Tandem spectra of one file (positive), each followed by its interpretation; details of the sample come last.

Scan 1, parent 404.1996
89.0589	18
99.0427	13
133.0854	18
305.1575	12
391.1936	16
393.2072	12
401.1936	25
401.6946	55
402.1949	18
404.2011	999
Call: Low-mass fragments fit 133.0854 C6H13O3+, 89.0589 C4H9O2+. Possible markers: 133.0854 (polyethylene glycol unit), 89.0589 (polyethylene glycol unit). Retention 215 s.

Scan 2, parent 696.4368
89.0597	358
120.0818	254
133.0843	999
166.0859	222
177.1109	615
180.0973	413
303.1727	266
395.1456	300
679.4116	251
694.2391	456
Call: Best ion formula, uncertain: C30H66NO16+. Retention 216 s.
Peak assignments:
  303.1727 = C22H23O+
  177.1109 = C8H17O4+
  166.0859 = C9H12NO2+
  133.0843 = C6H13O3+
  89.0597 = C4H9O2+

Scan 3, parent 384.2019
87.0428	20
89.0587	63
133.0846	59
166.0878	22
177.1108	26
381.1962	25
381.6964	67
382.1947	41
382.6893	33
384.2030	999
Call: Low-mass fragments fit 89.0587 C4H9O2+, 87.0428 C4H7O2+. Possible markers: 89.0587 (polyethylene glycol unit). Retention 217 s.

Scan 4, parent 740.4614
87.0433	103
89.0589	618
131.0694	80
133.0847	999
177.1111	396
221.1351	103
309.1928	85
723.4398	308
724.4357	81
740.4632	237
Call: [M+NH4]+ of C32H66O17; best candidate, uncertain: HO-PEG16-OH, OCCOCCOCCOCCOCCOCCOCCOCCOCCOCCOCCOCCOCCOCCOCCOCCO. Class: Organooxygen compounds. Retention 217 s.
Candidates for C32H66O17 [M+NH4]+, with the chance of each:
  0.67 HO-PEG16-OH, OCCOCCOCCOCCOCCOCCOCCOCCOCCOCCOCCOCCOCCOCCOCCOCCO
  0.33 none of these
Peak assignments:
  740.4632 = precursor
  221.1351 = C10H21O5+
  177.1111 = C8H17O4+
  133.0847 = C6H13O3+
  131.0694 = C6H11O3+
  89.0589 = C4H9O2+
  87.0433 = C4H7O2+

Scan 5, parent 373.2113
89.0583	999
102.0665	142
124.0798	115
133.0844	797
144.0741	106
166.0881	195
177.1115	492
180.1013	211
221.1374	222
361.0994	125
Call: Probably not a sample metabolite as such: magnesium adduct ion, MgC17H35NO4S+. Retention 218 s.

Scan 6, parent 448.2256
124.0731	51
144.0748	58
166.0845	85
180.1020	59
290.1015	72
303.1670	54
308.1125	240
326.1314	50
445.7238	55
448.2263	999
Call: Low-mass fragments fit 144.0748 C5H10N3O2+. Retention 219 s.

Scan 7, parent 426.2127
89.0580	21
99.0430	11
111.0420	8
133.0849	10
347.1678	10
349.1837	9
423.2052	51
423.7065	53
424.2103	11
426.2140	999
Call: Low-mass fragments fit 89.0580 C4H9O2+. Possible markers: 89.0580 (polyethylene glycol unit). Retention 219 s.

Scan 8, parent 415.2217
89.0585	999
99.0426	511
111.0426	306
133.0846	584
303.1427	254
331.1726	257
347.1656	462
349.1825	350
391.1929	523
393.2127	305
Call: Low-mass fragments fit 89.0585 C4H9O2+. Possible markers: 89.0585 (polyethylene glycol unit). Retention 219 s.

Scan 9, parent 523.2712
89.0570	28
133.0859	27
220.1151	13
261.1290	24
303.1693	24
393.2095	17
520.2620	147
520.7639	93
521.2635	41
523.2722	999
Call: Not annotated. Retention 220 s.

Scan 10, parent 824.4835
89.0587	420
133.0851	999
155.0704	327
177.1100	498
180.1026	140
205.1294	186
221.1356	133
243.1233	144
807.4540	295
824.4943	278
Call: Neutral losses: NH3 to 807.4540. Low-mass fragments fit 89.0587 C4H9O2+. Possible markers: 89.0587 (polyethylene glycol unit). Retention 220 s.

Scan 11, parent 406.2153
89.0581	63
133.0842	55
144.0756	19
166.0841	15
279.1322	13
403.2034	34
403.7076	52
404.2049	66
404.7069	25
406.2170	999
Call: Low-mass fragments fit 89.0581 C4H9O2+. Possible markers: 89.0581 (polyethylene glycol unit). Retention 221 s.

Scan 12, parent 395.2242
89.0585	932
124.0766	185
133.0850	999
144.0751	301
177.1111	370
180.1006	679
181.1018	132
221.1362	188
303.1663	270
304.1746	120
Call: Low-mass fragments fit 89.0585 C4H9O2+. Possible markers: 89.0585 (polyethylene glycol unit). Retention 221 s.

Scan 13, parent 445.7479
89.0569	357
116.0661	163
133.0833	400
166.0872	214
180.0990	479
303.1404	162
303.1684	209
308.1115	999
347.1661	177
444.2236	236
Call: No annotation. Retention 224 s.

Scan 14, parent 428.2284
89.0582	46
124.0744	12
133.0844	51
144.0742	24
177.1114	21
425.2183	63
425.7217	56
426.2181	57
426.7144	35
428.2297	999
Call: Low-mass fragments fit 144.0742 C5H10N3O2+, 89.0582 C4H9O2+. Possible markers: 89.0582 (polyethylene glycol unit). Retention 225 s.

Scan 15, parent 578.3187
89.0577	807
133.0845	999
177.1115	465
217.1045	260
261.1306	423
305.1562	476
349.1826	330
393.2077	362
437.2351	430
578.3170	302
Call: Low-mass fragments fit 89.0577 C4H9O2+. Possible markers: 89.0577 (polyethylene glycol unit). Ranked ion formulas (unconfirmed): C31H49NO7P+ (score 0.11, explains 96%). Retention 227 s.

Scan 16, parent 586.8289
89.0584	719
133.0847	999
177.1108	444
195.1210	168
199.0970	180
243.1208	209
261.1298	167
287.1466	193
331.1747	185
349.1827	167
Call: Low-mass fragments fit 89.0584 C4H9O2+. Possible markers: 89.0584 (polyethylene glycol unit). Retention 228 s.

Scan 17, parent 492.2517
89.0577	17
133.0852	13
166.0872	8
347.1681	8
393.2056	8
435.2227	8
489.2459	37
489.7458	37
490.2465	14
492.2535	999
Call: Low-mass fragments fit 133.0852 C6H13O3+, 89.0577 C4H9O2+. Possible markers: 133.0852 (polyethylene glycol unit), 89.0577 (polyethylene glycol unit). Retention 228 s.

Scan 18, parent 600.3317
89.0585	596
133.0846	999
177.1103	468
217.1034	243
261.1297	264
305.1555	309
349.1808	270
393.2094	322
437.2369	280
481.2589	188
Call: Low-mass fragments fit 89.0585 C4H9O2+. Possible markers: 89.0585 (polyethylene glycol unit). Retention 228 s.

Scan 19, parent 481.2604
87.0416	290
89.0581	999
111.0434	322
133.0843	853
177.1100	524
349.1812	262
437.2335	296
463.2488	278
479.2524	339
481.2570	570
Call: Likely decaethylene glycol, OCCOCCOCCOCCOCCOCCOCCOCCOCCOCCO (C20H42O11, [M+Na]+). Retention 229 s.
Candidates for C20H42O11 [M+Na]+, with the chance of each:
  0.83 decaethylene glycol, OCCOCCOCCOCCOCCOCCOCCOCCOCCOCCO
  0.17 none of these
Peak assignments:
  463.2488 = C20H40NaO10+ (H2O lost)
  349.1812 = C14H30NaO8+
  177.1100 = C8H17O4+
  133.0843 = C6H13O3+
  111.0434 = C6H7O2+
  89.0581 = C4H9O2+

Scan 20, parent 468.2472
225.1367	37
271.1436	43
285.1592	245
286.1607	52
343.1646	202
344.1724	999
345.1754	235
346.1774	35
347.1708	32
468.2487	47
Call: Best ion formula, uncertain: C26H34N3O5+. A better scan would help confirm this. Retention 229 s.
Peak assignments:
  468.2487 = precursor
  343.1646 = C24H23O2+

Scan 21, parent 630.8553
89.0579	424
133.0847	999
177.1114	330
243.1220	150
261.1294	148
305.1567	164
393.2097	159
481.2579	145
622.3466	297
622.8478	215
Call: Low-mass fragments fit 89.0579 C4H9O2+. Possible markers: 89.0579 (polyethylene glycol unit). Retention 231 s.

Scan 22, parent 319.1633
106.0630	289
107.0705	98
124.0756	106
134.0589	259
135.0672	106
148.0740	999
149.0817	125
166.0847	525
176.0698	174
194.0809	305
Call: Likely formula C17H22N2O4 ([M+H]+, ion C17H23N2O4+). Retention 231 s.
Peak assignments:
  176.0698 = C10H10NO2+
  166.0847 = C9H12NO2+
  149.0817 = C9H11NO+•
  148.0740 = C9H10NO+
  135.0672 = C8H9NO+•
  134.0589 = C8H8NO+
  124.0756 = C7H10NO+
  107.0705 = C4H11O3+
  106.0630 = C7H8N+

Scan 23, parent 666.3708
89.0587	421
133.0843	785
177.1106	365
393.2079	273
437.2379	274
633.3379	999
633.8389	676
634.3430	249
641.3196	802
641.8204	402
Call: Low-mass fragments fit 89.0587 C4H9O2+. Possible markers: 89.0587 (polyethylene glycol unit). Retention 233 s.

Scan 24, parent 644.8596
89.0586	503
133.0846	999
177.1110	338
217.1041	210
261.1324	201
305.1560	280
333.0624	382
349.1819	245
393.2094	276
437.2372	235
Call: Low-mass fragments fit 89.0586 C4H9O2+. Possible markers: 89.0586 (polyethylene glycol unit). Retention 233 s.

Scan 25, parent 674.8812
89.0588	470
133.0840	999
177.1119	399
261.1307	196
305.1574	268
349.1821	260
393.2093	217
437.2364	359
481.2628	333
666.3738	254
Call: Low-mass fragments fit 89.0588 C4H9O2+. Possible markers: 89.0588 (polyethylene glycol unit). Retention 233 s.

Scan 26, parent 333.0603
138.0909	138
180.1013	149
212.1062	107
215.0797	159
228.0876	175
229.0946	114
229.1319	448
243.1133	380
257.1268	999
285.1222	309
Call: Ion formula C12H14N4NaO4S+; adduct and structure open. Another ion of the same compound would help confirm this. Much of the strong signal is not assigned to this ion. Retention 234 s.

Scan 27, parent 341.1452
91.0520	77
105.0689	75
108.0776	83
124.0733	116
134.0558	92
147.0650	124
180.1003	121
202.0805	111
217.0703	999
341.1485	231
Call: Likely formula C17H22N2O4 ([M+Na]+, ion C17H22N2NaO4+). Another ion of the same compound would help confirm this. Retention 235 s.
Peak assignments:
  202.0805 = C10H13NNaO2+
  180.1003 = C10H14NO2+
  147.0650 = C6H11O4+
  134.0558 = C6H9NNaO+
  108.0776 = C5H11NNa+
  105.0689 = C8H9+

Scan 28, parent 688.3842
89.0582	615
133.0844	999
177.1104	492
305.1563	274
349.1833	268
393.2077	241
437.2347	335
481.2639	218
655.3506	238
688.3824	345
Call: Low-mass fragments fit 89.0582 C4H9O2+. Possible markers: 89.0582 (polyethylene glycol unit). Retention 236 s.

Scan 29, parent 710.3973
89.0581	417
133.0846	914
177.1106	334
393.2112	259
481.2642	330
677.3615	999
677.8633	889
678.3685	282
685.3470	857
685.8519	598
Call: Neutral losses: CH4O to 678.3685. Low-mass fragments fit 89.0581 C4H9O2+. Possible markers: 89.0581 (polyethylene glycol unit). Retention 237 s.

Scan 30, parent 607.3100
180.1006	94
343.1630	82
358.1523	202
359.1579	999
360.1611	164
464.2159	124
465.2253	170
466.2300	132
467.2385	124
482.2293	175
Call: Best ion formula, uncertain: C33H43N4O7+. Class: Tetrapyrroles and derivatives. Retention 237 s.
Peak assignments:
  482.2293 = C31H32NO4+
  467.2385 = C28H35O6+
  358.1523 = C22H20N3O2+
  343.1630 = C19H23N2O4+
  180.1006 = C10H14NO2+

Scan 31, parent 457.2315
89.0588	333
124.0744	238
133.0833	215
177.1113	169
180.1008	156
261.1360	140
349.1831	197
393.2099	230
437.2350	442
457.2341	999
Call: Low-mass fragments fit 89.0588 C4H9O2+. Possible markers: 89.0588 (polyethylene glycol unit). Retention 237 s.

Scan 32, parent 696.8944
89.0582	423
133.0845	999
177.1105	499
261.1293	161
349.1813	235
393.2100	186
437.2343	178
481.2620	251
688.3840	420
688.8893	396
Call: Low-mass fragments fit 89.0582 C4H9O2+. Possible markers: 89.0582 (polyethylene glycol unit). Retention 238 s.

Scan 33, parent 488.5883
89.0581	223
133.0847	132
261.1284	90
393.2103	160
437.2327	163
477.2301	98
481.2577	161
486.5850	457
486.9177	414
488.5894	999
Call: Low-mass fragments fit 89.0581 C4H9O2+. Possible markers: 89.0581 (polyethylene glycol unit). Retention 238 s.

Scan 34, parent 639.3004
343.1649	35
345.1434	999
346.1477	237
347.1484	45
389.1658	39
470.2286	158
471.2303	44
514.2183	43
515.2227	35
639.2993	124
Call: Likely formula C33H42N4O9 ([M+H]+, ion C33H43N4O9+). Class: Tetrapyrroles and derivatives. Retention 240 s.
Peak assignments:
  639.2993 = precursor
  514.2183 = C31H32NO6+
  470.2286 = C30H32NO4+

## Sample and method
Organism: Homo sapiens
MS platform: maXis
Study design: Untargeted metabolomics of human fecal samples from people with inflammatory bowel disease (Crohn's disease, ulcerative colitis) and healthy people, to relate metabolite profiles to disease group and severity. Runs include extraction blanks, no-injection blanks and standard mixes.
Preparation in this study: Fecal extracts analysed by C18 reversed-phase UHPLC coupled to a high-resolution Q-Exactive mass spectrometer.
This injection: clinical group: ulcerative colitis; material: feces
Project: IBD Severity Part 2 Human Samples
Keywords: Human, IBD, Fecal, Serum
MassIVE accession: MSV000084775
